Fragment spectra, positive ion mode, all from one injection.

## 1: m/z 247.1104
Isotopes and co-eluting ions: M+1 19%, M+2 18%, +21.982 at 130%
**DOMINANT (above 20% of base peak)** 70.0658 [C4H8N+], 104.0531 [C4H10NS+], 116.0707 [C5H10NO2+], 123.0791, 201.1020, 205.1081, 247.1076
**INTERMEDIATE (5-20%)** 56.0503 [C3H6N+], 72.0815 [C4H10N+], 86.0969 [C5H12N+], 147.1127 [C6H15N2O2+ (C4H4OS lost)], 158.0598, 199.1075 [C9H15N2O3+ (CH4S lost)], 202.1053
ID: Ion formula probably C10H19N2O3S+. RT = 4.1 min Collision energy 30.
Structure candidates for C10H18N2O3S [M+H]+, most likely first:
- Methionylproline, CSCCC(N)C(=O)N1CCCC1C(=O)O, p=0.38
- not listed, p=0.62

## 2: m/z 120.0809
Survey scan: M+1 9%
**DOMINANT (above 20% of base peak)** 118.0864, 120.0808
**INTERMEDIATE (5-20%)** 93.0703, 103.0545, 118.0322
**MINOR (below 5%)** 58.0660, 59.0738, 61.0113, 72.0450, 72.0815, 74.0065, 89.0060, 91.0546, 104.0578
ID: The ion is C8H10N+. RT = 4.3 min Collision energy 30.

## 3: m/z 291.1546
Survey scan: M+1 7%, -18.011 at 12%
**DOMINANT (above 20% of base peak)** 129.1022 [C6H13N2O+], 160.0425, 207.1125 [C11H15N2O2+ (CH8O4 lost)], 255.1334 [C12H19N2O4+ (2 H2O lost)]
**INTERMEDIATE (5-20%)** 84.0813 [C5H10N+], 86.0969 [C5H12N+], 107.0494 [C7H7O+], 114.0374, 136.0755 [C8H10NO+], 153.0783 [C8H11NO2+•], 208.1160, 247.1072, 256.1371, 273.1440 [C12H21N2O5+ (H2O lost)]
ID: C12H23N2O6+; most likely C12H22N2O6 as [M+H]+. No structure assigned. RT = 4.3 min Collision energy 30.

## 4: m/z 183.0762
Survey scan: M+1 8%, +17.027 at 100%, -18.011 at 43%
**DOMINANT (above 20% of base peak)** 84.0449 [C4H6NO+ (C4H5NO2 lost)], 117.0473, 155.0812 [C7H11N2O2+ (CO lost)], 163.0524, 183.0761 [C8H11N2O3+ precursor]
**INTERMEDIATE (5-20%)** 75.0551 [C2H7N2O+], 77.0707, 91.0320, 127.0865 [C6H11N2O+ (C2O2 lost)], 135.0577, 136.0754, 139.0864 [C7H11N2O+ (CO2 lost)], 156.0846, 181.0970
ID: Ion formula probably C8H11N2O3+. RT = 4.2 min Collision energy 30.

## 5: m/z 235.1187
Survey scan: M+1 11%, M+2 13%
**DOMINANT (above 20% of base peak)** 235.1185 [C11H15N4O2+ precursor]
**INTERMEDIATE (5-20%)** 70.0658 [C4H8N+], 110.0714 [C5H8N3+], 151.0500 [C7H7N2O2+ (C4H8N2 lost)], 189.0954, 193.0969 [C10H13N2O2+ (CH2N2 lost)]
**MINOR (below 5%)** 86.0605 [C4H8NO+], 115.0317, 142.0867 [C7H12NO2+ (C4H3N3 lost)], 161.0369, 162.1024 [C9H12N3+ (C2H3NO2 lost)], 166.0609 [C7H8N3O2+ (C4H7N lost)], 189.1153, 207.1237 [C10H15N4O+ (CO lost)]
ID: Tentatively Cyclo(his-pro), O=C1C(Cc2cnc[nH]2)N=C(O)C2CCCN12 or a related isomer (C11H14N4O2, [M+H]+). RT = 4.3 min Collision energy 30.
Structure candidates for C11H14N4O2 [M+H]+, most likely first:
- Cyclo(his-pro), O=C1C(Cc2cnc[nH]2)N=C(O)C2CCCN12, p=0.29
- not listed, p=0.71

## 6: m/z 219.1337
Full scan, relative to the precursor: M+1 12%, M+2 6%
**DOMINANT (above 20% of base peak)** 60.0452 [C2H6NO+], 74.0607 [C3H8NO+], 86.0969 [C5H12N+], 90.0554 [C3H8NO2+], 132.1018 [C6H14NO2+ (C3H5NO2 lost)], 173.1283 [C8H17N2O2+ (CH2O2 lost)], 184.0966 [C9H14NO3+ (H2O + NH3 lost)], 202.1070 [C9H16NO4+ (NH3 lost)]
**INTERMEDIATE (5-20%)** 72.0451 [C3H6NO+], 72.0814 [C4H10N+], 103.0757 [C5H11O2+], 116.0343 [C4H6NO3+], 118.0864 [C5H12NO2+], 175.0863
ID: Tentatively Pantothenamide, CC(C)(CO)C(O)C(=O)NCCC(N)=O or a related isomer (C9H18N2O4, [M+H]+). RT = 4.3 min Collision energy 30.
Structure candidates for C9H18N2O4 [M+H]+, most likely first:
- Pantothenamide, CC(C)(CO)C(O)C(=O)NCCC(N)=O, p=0.28
- CC(C)(CN)C(O)C(=O)NCCC(=O)O, p=0.04
- not listed, p=0.68

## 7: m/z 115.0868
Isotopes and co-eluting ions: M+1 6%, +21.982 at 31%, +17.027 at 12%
**DOMINANT (above 20% of base peak)** 70.0658 [C4H8N+ (CH3NO lost)], 115.0867 [C5H11N2O+ precursor]
**INTERMEDIATE (5-20%)** 72.0815 [C4H10N+ (HNCO lost)]
**MINOR (below 5%)** 58.0660, 58.9958, 68.0502, 71.0692, 87.0743, 96.0812, 97.0764 [C5H9N2+ (H2O lost)], 113.1075
ID: C5H11N2O+; most likely C5H10N2O as [M+H]+. No structure assigned. RT = 4.3 min Collision energy 30.
Structure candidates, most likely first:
- 3-aminopiperidin-2-one, NC1CCCNC1=O as [M+H]+, p=0.20
- prolinamide, NC(=O)C1CCCN1 as [M+H]+, p=0.06
- Ornithine, NCCCC(N)C(=O)O as [M+H-H2O]+, p=0.05
- not listed, p=0.69

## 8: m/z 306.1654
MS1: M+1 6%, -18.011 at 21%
**DOMINANT (above 20% of base peak)** 86.0969 [C5H12N+], 132.1018 [C6H14NO2+], 173.1283 [C8H17N2O2+]
**INTERMEDIATE (5-20%)** 60.0452 [C2H6NO+], 70.0658 [C4H8N+], 116.0707 [C5H10NO2+], 174.1317, 180.1016 [C10H14NO2+], 201.1231 [C9H17N2O3+], 241.1752, 270.1734, 288.1840
**MINOR (below 5%)** 152.0705 [C8H10NO2+], 181.1050
ID: C12H24N3O6+; most likely C12H23N3O6 as [M+H]+. No structure assigned. Class: Polypeptides. RT = 4.2 min Collision energy 30.
Structure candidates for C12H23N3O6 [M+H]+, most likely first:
- Ser-Leu-Ser, CC(C)CC(NC(=O)C(N)CO)C(=O)NC(CO)C(=O)O, p=0.16
- Ser-Ile-Ser, CCC(C)C(NC(=O)C(N)CO)C(=O)NC(CO)C(=O)O, p=0.04
- not listed, p=0.80

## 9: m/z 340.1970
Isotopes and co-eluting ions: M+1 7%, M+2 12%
**DOMINANT (above 20% of base peak)** 86.0969 [C5H12N+], 110.0714 [C5H8N3+], 120.0808 [C8H10N+], 166.0609 [C7H8N3O2+], 207.1125 [C11H15N2O2+], 227.1134 [C9H15N4O3+], 234.1232 [C12H16N3O2+], 251.1497 [C12H19N4O2+ (C3H7NO2 lost)]
**INTERMEDIATE (5-20%)** 72.0815 [C4H10N+], 132.1018 [C6H14NO2+], 153.1021 [C8H13N2O+], 166.0860 [C9H12NO2+], 209.1028 [C9H13N4O2+], 223.1549 [C11H19N4O+]
ID: Tentatively CCC(C)C(N)C(=O)NC(Cc1cnc[nH]1)C(=O)NC(C)C(=O)O or a related isomer (C15H25N5O4, [M+H]+). RT = 4.1 min Collision energy 30.
Structure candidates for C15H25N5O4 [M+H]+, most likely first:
- CCC(C)C(N)C(=O)NC(Cc1cnc[nH]1)C(=O)NC(C)C(=O)O, p=0.09
- CC(C)CC(N)C(=O)NC(Cc1cnc[nH]1)C(=O)NC(C)C(=O)O, p=0.05
- not listed, p=0.86

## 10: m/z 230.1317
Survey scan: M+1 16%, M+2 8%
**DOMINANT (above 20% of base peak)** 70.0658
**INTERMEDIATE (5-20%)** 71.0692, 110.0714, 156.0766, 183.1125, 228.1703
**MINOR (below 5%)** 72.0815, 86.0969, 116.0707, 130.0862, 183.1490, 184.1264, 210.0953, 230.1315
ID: Ranked ion formulas (unconfirmed): C10H20N3OS+ 0.23. Small ions: 110.0714 C5H8N3+, 70.0658 C4H8N+. Often a marker: 70.0658 (proline immonium); isomers are possible. RT = 4.2 min Collision energy 30.

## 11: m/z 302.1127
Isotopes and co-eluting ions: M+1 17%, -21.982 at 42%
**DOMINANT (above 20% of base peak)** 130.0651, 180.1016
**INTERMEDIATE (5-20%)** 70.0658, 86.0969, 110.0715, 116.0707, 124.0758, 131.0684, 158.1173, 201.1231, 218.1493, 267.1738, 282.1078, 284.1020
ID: Small ions: 130.0651 C9H8N+, 124.0758 C7H10NO+, 116.0707 C5H10NO2+, 110.0715 C5H8N3+, 86.0969 C5H12N+, 70.0658 C4H8N+. Often a marker: 130.0651 (indole methylene), 110.0715 (histidine immonium); isomers are possible. RT = 4.4 min Collision energy 30.

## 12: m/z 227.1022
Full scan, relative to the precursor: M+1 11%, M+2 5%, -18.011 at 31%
**DOMINANT (above 20% of base peak)** 70.0658 [C4H8N+], 181.0969 [C9H13N2O2+ (CH2O2 lost)], 209.0918 [C10H13N2O3+ (H2O lost)]
**INTERMEDIATE (5-20%)** 72.0815 [C4H10N+], 84.0449 [C4H6NO+], 110.0715, 120.0115, 130.0862 [C6H12NO2+ (C4H3NO2 lost)], 136.9724, 156.0766, 180.1129, 182.1003, 199.0863, 210.0953
ID: Tentatively Cyclo(Pro-Glu), O=C(O)CCC1NC(=O)C2CCCN2C1=O or a related isomer (C10H14N2O4, [M+H]+). Class: Carboxylic acids and derivatives. RT = 4.1 min Collision energy 30.
Structure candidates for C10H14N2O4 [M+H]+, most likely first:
- Cyclo(Pro-Glu), O=C(O)CCC1NC(=O)C2CCCN2C1=O, p=0.29
- not listed, p=0.71

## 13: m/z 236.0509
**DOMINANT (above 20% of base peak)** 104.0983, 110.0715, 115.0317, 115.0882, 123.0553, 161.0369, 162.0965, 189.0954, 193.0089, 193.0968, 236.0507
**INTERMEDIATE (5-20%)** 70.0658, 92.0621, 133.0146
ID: Small ions: 110.0715 C5H8N3+, 70.0658 C4H8N+. Often a marker: 110.0715 (histidine immonium), 70.0658 (proline immonium); isomers are possible. The spectrum may be mixed. RT = 4.2 min Collision energy 30.

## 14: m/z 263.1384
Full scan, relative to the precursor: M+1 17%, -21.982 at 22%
**DOMINANT (above 20% of base peak)** 70.0658 [C4H8N+], 167.0813 [C8H11N2O2+ (C6H8O lost)], 195.0762 [C9H11N2O3+ (C5H8 lost)]
**INTERMEDIATE (5-20%)** 86.0969 [C5H12N+], 116.0707 [C5H10NO2+], 146.0269, 168.0846, 196.0796, 213.0867, 263.1385 [C14H19N2O3+ precursor]
**MINOR (below 5%)** 71.0692, 120.0808 [C8H10N+], 157.0759 [C10H9N2+], 175.0863 [C10H11N2O+ (C4H8O2 lost)]
ID: Ion formula probably C14H19N2O3+. RT = 4.2 min Collision energy 30.
Structure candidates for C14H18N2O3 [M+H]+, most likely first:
- Prolylyphenylalanine, O=C(O)C(Cc1ccccc1)NC(=O)C1CCCN1, p=0.15
- not listed, p=0.85

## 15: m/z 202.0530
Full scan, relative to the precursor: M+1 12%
**DOMINANT (above 20% of base peak)** 72.0815 [C4H10N+], 86.0969 [C5H12N+], 155.0813, 156.0475 [C7H10NOS+ (CH2O2 lost)], 183.0762, 202.0530 [C8H12NO3S+ precursor]
**INTERMEDIATE (5-20%)** 84.0449 [C4H6NO+], 104.0709 [C4H10NO2+ (C4H2OS lost)], 141.0657, 157.0512, 157.0969, 159.0762, 173.1282, 184.0798
ID: Ion formula probably C8H12NO3S+. RT = 4.2 min Collision energy 30.

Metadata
Sample origin: Mus musculus gut microbiota
MS platform: Thermo Q Exactive Orbitrap
Time: 24 h
Method: HILIC positive mode
Dose: 4 g/L
Treatment: 13C-inulin
Material: culture medium of fecal microbiota
This injection: matrix: Media
Data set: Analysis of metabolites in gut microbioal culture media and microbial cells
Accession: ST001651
